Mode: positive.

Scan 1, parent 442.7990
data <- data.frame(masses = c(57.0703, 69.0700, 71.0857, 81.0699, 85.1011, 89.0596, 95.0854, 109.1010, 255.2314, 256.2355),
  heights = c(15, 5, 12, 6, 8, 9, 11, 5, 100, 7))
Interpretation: Fragments with one fitting formula: 109.1010 C8H13+, 95.0854 C7H11+, 89.0596 C4H9O2+, 85.1011 C6H13+, 81.0699 C6H9+, 71.0857 C5H11+. No confident formula. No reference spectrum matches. Observed at 7.3 min.

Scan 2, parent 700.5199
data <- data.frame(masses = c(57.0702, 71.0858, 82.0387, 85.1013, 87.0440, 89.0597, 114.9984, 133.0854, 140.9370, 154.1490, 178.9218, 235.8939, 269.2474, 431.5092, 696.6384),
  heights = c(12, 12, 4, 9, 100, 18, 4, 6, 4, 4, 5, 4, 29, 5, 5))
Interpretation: Ranked ion formulas (unconfirmed): C35H74NO12+, score 0.62. The first would be C35H70O12 as [M+NH4]+. Under C35H74NO12+: peaks explained: 269.2474 C17H33O2+, 133.0854 C6H13O3+, 89.0597 C4H9O2+, 87.0440 C4H7O2+, 85.1013 C6H13+, 71.0858 C5H11+, 57.0702 C4H9+. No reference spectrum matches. Observed at 7.8 min.

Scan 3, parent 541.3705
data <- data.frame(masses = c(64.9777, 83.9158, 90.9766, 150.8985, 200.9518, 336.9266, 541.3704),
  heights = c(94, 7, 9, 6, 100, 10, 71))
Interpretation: Best ion formula, uncertain: C28H54NaO8+. This ion alone may not settle the call. Some main peaks are unassigned, so the spectrum may be mixed. Observed at 8.5 min.

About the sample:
Source given for the study: environmental samples
Instrument: Q Exactive
Study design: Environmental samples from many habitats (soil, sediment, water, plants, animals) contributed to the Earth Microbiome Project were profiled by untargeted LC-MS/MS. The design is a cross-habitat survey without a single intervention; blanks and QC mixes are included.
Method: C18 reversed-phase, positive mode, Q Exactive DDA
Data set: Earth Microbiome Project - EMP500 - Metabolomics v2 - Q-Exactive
